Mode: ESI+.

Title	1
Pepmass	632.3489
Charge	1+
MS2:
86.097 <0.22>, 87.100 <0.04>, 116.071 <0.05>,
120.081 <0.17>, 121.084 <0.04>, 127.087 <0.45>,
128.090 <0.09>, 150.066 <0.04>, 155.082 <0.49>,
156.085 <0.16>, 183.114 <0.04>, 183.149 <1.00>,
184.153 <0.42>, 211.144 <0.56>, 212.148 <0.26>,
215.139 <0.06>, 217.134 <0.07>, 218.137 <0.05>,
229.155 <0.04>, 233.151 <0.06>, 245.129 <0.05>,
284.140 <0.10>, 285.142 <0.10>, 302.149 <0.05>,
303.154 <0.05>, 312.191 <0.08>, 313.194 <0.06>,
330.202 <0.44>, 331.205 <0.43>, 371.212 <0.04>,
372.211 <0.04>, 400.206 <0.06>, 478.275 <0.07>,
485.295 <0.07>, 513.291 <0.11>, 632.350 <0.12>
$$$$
Likely formula C31H46N6O8 ([M+H]+, ion C31H47N6O8+). What was isolated is the M+1 isotope of that ion. Retention time: 2.6 min.

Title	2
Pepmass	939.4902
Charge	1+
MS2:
116.964 <0.05>, 127.087 <0.07> "C6H11N2O+", 155.082 <1.00> "C7H11N2O2+",
169.868 <0.05>, 183.149 <0.97> "C10H19N2O+", 212.103 <0.21> "C9H14N3O3+",
217.134 <0.30> "C13H17N2O+", 229.155 <0.09> "C11H21N2O3+", 240.171 <0.11> "C12H22N3O2+",
245.128 <0.13> "C14H17N2O2+", 252.134 <0.33> "C12H18N3O3+", 313.150 <0.07>,
331.162 <0.22>, 337.223 <0.76>, 365.220 <0.27>,
434.278 <0.07>, 524.329 <0.07>, 540.919 <0.07>,
695.375 <0.38>, 939.496 <0.20> "C45H67N10O12+ precursor"
$$$$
Likely formula C45H66N10O12 ([M+H]+, ion C45H67N10O12+). Retention time: 2.6 min.

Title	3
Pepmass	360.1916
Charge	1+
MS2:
98.060 <0.10> "C5H8NO+", 120.081 <0.03>, 126.055 <0.11> "C6H8NO2+",
166.086 <0.04>, 167.118 <0.03>, 195.113 <0.06> "C10H15N2O2+",
263.139 <1.00> "C14H19N2O3+ (C5H7NO lost)", 360.192 <0.59> "C19H26N3O4+ precursor"
$$$$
[M+H]+ of C19H25N3O4; a weak lead is Pro-Pro-Phe, O=C(O)C(Cc1ccccc1)NC(=O)C1CCCN1C(=O)C1CCCN1 or something close to it. Likely class: Polypeptides. Retention time: 2.6 min.
Chance of each structure for C19H25N3O4 [M+H]+: 0.55 Pro-Pro-Phe, O=C(O)C(Cc1ccccc1)NC(=O)C1CCCN1C(=O)C1CCCN1 | 0.09 Pro-Phe-Pro, O=C(NC(Cc1ccccc1)C(=O)N1CCCC1C(=O)O)C1CCCN1 | 0.36 none of these

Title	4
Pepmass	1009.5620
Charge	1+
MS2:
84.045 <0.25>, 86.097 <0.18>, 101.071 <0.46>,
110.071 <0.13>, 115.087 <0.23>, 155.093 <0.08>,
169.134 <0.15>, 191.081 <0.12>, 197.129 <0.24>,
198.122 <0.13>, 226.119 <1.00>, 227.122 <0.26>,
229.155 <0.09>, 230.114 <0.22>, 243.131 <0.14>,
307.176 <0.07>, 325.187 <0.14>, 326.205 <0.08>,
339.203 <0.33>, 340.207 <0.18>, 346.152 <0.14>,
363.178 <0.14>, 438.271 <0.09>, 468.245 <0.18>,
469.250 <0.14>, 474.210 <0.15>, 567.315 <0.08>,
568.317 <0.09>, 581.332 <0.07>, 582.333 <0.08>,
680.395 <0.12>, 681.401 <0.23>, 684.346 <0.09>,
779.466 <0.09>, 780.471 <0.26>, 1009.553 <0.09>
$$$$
Low-mass fragments fit 169.134 C9H17N2O+, 155.093 C6H11N4O+, 115.087 C5H11N2O+, 110.071 C5H8N3+, 101.071 C4H9N2O+, 86.097 C5H12N+, 84.045 C4H6NO+. No confident formula. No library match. Retention time: 2.6 min.

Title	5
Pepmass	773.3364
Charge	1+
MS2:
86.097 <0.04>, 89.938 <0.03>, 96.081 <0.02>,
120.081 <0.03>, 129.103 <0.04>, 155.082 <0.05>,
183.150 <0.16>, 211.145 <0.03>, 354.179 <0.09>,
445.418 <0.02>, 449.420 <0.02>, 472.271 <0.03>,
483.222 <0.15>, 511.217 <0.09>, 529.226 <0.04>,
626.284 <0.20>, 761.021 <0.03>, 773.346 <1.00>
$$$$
Low-mass fragments fit 129.103 C6H13N2O+, 120.081 C8H10N+, 96.081 C6H10N+, 86.097 C5H12N+. No confident formula. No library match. Retention time: 2.7 min.

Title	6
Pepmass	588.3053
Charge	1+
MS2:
86.097 <0.08> "C5H12N+", 104.053 <0.12>, 120.081 <0.09> "C8H10N+",
183.113 <0.11> "C9H15N2O2+", 183.149 <0.04>, 199.108 <0.54> "C9H15N2O3+",
217.134 <0.32> "C13H17N2O+", 227.103 <0.68> "C10H15N2O4+", 229.119 <0.31> "C10H17N2O4+",
229.155 <0.55> "C11H21N2O3+", 245.133 <0.08> "C19H17+", 247.129 <0.06> "C10H19N2O5+",
326.171 <0.07> "C15H24N3O5+", 344.182 <1.00> "C15H26N3O6+", 360.195 <0.06> "C24H26NO2+",
491.250 <0.04> "C24H35N4O7+ (C5H7NO lost)", 588.304 <0.10> "C29H42N5O8+ precursor"
$$$$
Likely formula C29H41N5O8 ([M+H]+, ion C29H42N5O8+). Retention time: 2.7 min.
Chance of each structure for C29H41N5O8 [M+H]+: 0.22 CC(C)C(NC(=O)C(CCC(=O)O)NC(=O)C1CCCN1C(=O)C(Cc1ccccc1)NC(=O)C1CCCN1)C(=O)O (in silico) | 0.78 none of these

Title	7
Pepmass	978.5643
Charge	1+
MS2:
86.097 <0.06> "C5H12N+", 98.060 <0.04>, 115.087 <0.12> "C5H11N2O+",
126.055 <0.07> "C6H8NO2+", 173.129 <0.04>, 195.113 <0.05> "C10H15N2O2+",
198.124 <0.04>, 226.083 <0.04>, 226.119 <0.52> "C10H16N3O3+",
229.155 <0.65> "C11H21N2O3+", 243.109 <0.04>, 295.140 <0.05>,
312.167 <0.04>, 323.134 <0.04>, 326.208 <1.00>,
340.162 <0.45>, 357.189 <0.04>, 408.225 <0.04>,
425.252 <0.10>, 453.246 <0.18>, 522.265 <0.06>,
618.324 <0.04>, 625.371 <0.03>, 635.351 <0.14>,
636.334 <0.07>, 653.363 <0.16>, 778.445 <0.04>
$$$$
Likely formula C45H75N11O13 ([M+H]+, ion C45H76N11O13+). Retention time: 2.8 min.

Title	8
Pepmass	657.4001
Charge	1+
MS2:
98.060 <0.05> "C5H8NO+", 120.081 <0.04>, 126.055 <0.07> "C6H8NO2+",
169.134 <0.04> "C9H17N2O+", 171.150 <0.11> "C9H19N2O+", 195.113 <0.06> "C10H15N2O2+",
197.129 <0.05> "C10H17N2O2+", 199.145 <0.12> "C10H19N2O2+", 263.139 <0.62> "C14H19N2O3+",
360.193 <1.00> "C19H26N3O4+", 459.261 <0.14> "C24H35N4O5+"
$$$$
Likely CC(C)C(N)C(=O)NC(C(=O)NC(C(=O)N1CCCC1C(=O)N1CCCC1C(=O)NC(Cc1ccccc1)C(=O)O)C(C)C)C(C)C or a close isomer (C34H52N6O7, [M+H]+). Likely class: Polypeptides. Retention time: 2.9 min.
Chance of each structure for C34H52N6O7 [M+H]+: 0.71 CC(C)C(N)C(=O)NC(C(=O)NC(C(=O)N1CCCC1C(=O)N1CCCC1C(=O)NC(Cc1ccccc1)C(=O)O)C(C)C)C(C)C | 0.29 none of these

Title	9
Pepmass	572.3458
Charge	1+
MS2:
98.060 <0.20> "C5H8NO+", 120.081 <0.31> "C8H10N+", 126.055 <0.20> "C6H8NO2+",
167.118 <0.04>, 169.134 <0.73> "C9H17N2O+", 195.113 <0.07> "C10H15N2O2+",
197.129 <0.59> "C10H17N2O2+", 217.134 <0.44> "C13H17N2O+", 245.129 <0.35> "C14H17N2O2+",
263.139 <0.07> "C14H19N2O3+", 279.170 <0.20> "C15H23N2O3+", 294.181 <0.07> "C15H24N3O3+",
342.182 <0.06> "C19H24N3O3+", 360.192 <0.08> "C19H26N3O4+", 376.224 <0.35> "C20H30N3O4+",
413.254 <0.03>, 441.250 <0.06> "C24H33N4O4+", 473.276 <1.00> "C25H37N4O5+ (C5H9NO lost)",
572.348 <0.20> "C30H46N5O6+ precursor"
$$$$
[M+H]+ of C30H45N5O6; a weak lead is CC(C)CC(NC(=O)C(Cc1ccccc1)NC(=O)C1CCCN1C(=O)C1CCCN1C(=O)C(N)C(C)C)C(=O)O or something close to it. Likely class: Polypeptides. Retention time: 2.9 min.
Chance of each structure for C30H45N5O6 [M+H]+: 0.57 CC(C)CC(NC(=O)C(Cc1ccccc1)NC(=O)C1CCCN1C(=O)C1CCCN1C(=O)C(N)C(C)C)C(=O)O | 0.05 CCC(C)C(NC(=O)C(Cc1ccccc1)NC(=O)C1CCCN1C(=O)C1CCCN1C(=O)C(N)C(C)C)C(=O)O (in silico) | 0.38 none of these

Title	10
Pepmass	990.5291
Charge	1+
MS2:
84.891 <0.05>, 86.097 <0.09> "C5H12N+", 91.925 <0.05>,
98.947 <0.05>, 127.087 <0.07> "C6H11N2O+", 129.949 <0.06>,
136.076 <0.23> "C8H10NO+", 155.082 <0.80> "C7H11N2O2+", 183.150 <0.87> "C10H19N2O+",
211.145 <0.09> "C11H19N2O2+", 217.135 <0.32> "C13H17N2O+", 235.144 <0.20> "C13H19N2O2+",
245.130 <0.13> "C14H17N2O2+", 252.135 <0.24> "C12H18N3O3+", 263.140 <0.24> "C14H19N2O3+",
330.202 <0.12> "C15H28N3O5+", 337.224 <0.62>, 365.220 <0.27>,
387.227 <0.06>, 426.671 <0.06>, 484.278 <1.00>,
820.757 <0.06>, 886.783 <0.06>
$$$$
Likely formula C50H71N9O12 ([M+H]+, ion C50H72N9O12+). Retention time: 3.0 min.

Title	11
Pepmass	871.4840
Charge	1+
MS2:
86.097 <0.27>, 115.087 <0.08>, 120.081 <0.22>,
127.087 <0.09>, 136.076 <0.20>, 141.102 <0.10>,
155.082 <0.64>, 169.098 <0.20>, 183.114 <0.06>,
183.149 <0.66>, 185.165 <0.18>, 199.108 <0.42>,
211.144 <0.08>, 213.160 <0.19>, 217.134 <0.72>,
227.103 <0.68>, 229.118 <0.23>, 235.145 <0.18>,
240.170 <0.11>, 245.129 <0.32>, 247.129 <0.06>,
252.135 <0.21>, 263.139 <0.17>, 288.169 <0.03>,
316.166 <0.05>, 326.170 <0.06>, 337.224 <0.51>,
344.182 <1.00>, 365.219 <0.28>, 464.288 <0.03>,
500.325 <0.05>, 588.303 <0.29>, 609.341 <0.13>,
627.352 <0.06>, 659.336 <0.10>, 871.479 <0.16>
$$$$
Low-mass fragments fit 155.082 C7H11N2O2+, 136.076 C8H10NO+, 120.081 C8H10N+, 115.087 C5H11N2O+, 86.097 C5H12N+. No confident formula. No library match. Retention time: 3.0 min.

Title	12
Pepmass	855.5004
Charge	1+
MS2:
98.060 <0.03>, 126.055 <0.07> "C6H8NO2+", 169.133 <0.14> "C9H17N2O+",
171.113 <0.08> "C8H15N2O2+", 195.113 <0.03>, 197.129 <0.25> "C10H17N2O2+",
199.108 <0.12> "C9H15N2O3+", 263.139 <0.54> "C14H19N2O3+", 280.166 <0.08> "C14H22N3O3+",
296.198 <0.13> "C15H26N3O3+", 298.176 <0.32> "C14H24N3O4+", 360.192 <1.00>,
369.252 <0.08>, 379.234 <0.03>, 397.246 <0.27>,
478.301 <0.07>, 496.313 <0.18>
$$$$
[M+H]+ of C43H66N8O10; a weak lead is CC(C)C(NC(=O)C(NC(=O)C1CCCN1C(=O)C(N)C(C)O)C(C)C)C(=O)NC(C(=O)N1CCCC1C(=O)N1CCCC1C(=O)NC(Cc1ccccc1)C(=O)O)C(C)C or something close to it. Likely class: Polypeptides. Retention time: 3.0 min.
Chance of each structure for C43H66N8O10 [M+H]+: 0.64 CC(C)C(NC(=O)C(NC(=O)C1CCCN1C(=O)C(N)C(C)O)C(C)C)C(=O)NC(C(=O)N1CCCC1C(=O)N1CCCC1C(=O)NC(Cc1ccccc1)C(=O)O)C(C)C | 0.36 none of these

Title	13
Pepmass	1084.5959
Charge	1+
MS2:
82.034 <0.05>, 106.048 <0.06>, 109.079 <0.06>,
155.079 <0.07>, 158.084 <0.06>, 159.822 <0.07>,
169.134 <0.28> "C9H17N2O+", 197.129 <0.49> "C10H17N2O2+", 230.115 <0.12>,
263.138 <0.68> "C14H19N2O3+", 296.194 <0.18>, 334.020 <0.07>,
349.341 <0.06> "C15H41N8O+", 360.192 <1.00>, 612.647 <0.07>,
670.614 <0.09>, 707.411 <0.10>
$$$$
Likely formula C52H81N11O14 ([M+H]+, ion C52H82N11O14+). Retention time: 3.0 min.
Chance of each structure for C52H81N11O14 [M+H]+: 0.35 CC(C)C(NC(=O)C(NC(=O)C1CCCN1C(=O)C(NC(=O)C(CCC(N)=O)NC(=O)C(N)C(C)O)C(C)O)C(C)C)C(=O)NC(C(=O)N1CCCC1C(=O)N1CCCC1C(=O)NC(Cc1ccccc1)C(=O)O)C(C)C | 0.65 none of these

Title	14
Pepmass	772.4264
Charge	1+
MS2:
86.097 <0.41> "C5H12N+", 120.081 <0.29> "C8H10N+", 127.087 <0.37> "C6H11N2O+",
141.102 <0.04> "C7H13N2O+", 148.061 <0.06> "C5H10NO4+", 155.082 <0.52> "C7H11N2O2+",
181.097 <0.04> "C9H13N2O2+", 183.149 <1.00> "C10H19N2O+", 195.150 <0.05> "C11H19N2O+",
199.108 <0.31> "C9H15N2O3+", 200.140 <0.05> "C9H18N3O2+", 211.144 <0.40> "C11H19N2O2+",
217.134 <0.44> "C13H17N2O+", 223.146 <0.06> "C12H19N2O2+", 227.103 <0.43> "C10H15N2O4+",
229.156 <0.09> "C11H21N2O3+", 243.134 <0.08>, 245.130 <0.22> "C14H17N2O2+",
257.029 <0.05> "C10H9O8+", 261.144 <0.30> "C11H21N2O5+", 268.166 <0.06> "C13H22N3O3+",
284.139 <0.07>, 324.229 <0.07> "C17H30N3O3+", 337.220 <0.06> "C12H29N6O5+",
358.199 <0.64>, 370.212 <0.08> "C21H28N3O3+", 471.284 <0.38>,
512.289 <0.09> "C27H38N5O5+", 535.611 <0.06>, 602.320 <0.22> "C30H44N5O8+",
623.523 <0.06>, 625.372 <0.06>, 772.420 <0.22> "C38H58N7O10+ precursor"
$$$$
Best ion formula, uncertain: C38H58N7O10+. Retention time: 3.0 min.

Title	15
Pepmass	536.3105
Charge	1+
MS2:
86.097 <0.10> "C5H12N+", 116.070 <0.10> "C5H10NO2+", 120.081 <0.07> "C8H10N+",
126.056 <0.06> "C6H8NO2+", 183.149 <0.06> "C10H19N2O+", 183.187 <0.07> "C11H23N2+",
211.145 <0.26> "C11H19N2O2+", 229.156 <0.79> "C11H21N2O3+", 237.157 <0.07>,
240.253 <0.07>, 326.208 <1.00> "C16H28N3O4+"
$$$$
Best ion formula, uncertain: C26H42N5O7+. Retention time: 3.1 min.

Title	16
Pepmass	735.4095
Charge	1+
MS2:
86.097 <0.25> "C5H12N+", 99.071 <0.04>, 113.859 <0.04>,
116.071 <0.28> "C5H10NO2+", 120.081 <0.23> "C8H10N+", 136.076 <0.59> "C8H10NO+",
159.917 <0.03>, 183.150 <0.15> "C10H19N2O+", 185.165 <0.30> "C10H21N2O+",
211.145 <0.07> "C11H19N2O2+", 213.160 <0.25> "C11H21N2O2+", 217.134 <1.00> "C13H17N2O+",
233.129 <0.06> "C13H17N2O2+", 245.129 <0.98> "C14H17N2O2+", 261.123 <0.12> "C14H17N2O3+",
263.140 <0.08> "C14H19N2O3+", 360.193 <0.40> "C19H26N3O4+", 408.195 <0.04>,
523.254 <0.17>, 620.344 <0.05> "C34H46N5O6+"
$$$$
[M+H]+ of C39H54N6O8; a weak lead is CC(C)CC(N)C(=O)NC(C(=O)NC(Cc1ccc(O)cc1)C(=O)N1CCCC1C(=O)NC(Cc1ccccc1)C(=O)N1CCCC1C(=O)O)C(C)C or something close to it. Likely class: Polypeptides. Retention time: 3.1 min.
Chance of each structure for C39H54N6O8 [M+H]+: 0.51 CC(C)CC(N)C(=O)NC(C(=O)NC(Cc1ccc(O)cc1)C(=O)N1CCCC1C(=O)NC(Cc1ccccc1)C(=O)N1CCCC1C(=O)O)C(C)C | 0.49 none of these

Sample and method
Species: Bacillus subtilis
Instrument: Q Exactive
Genotype: wild type
Project: IIN - Bacillus subtilis delta-SRF
Tags: Metabolomics, Surfactine, Bacillus subtilis, Ion Identity Networking
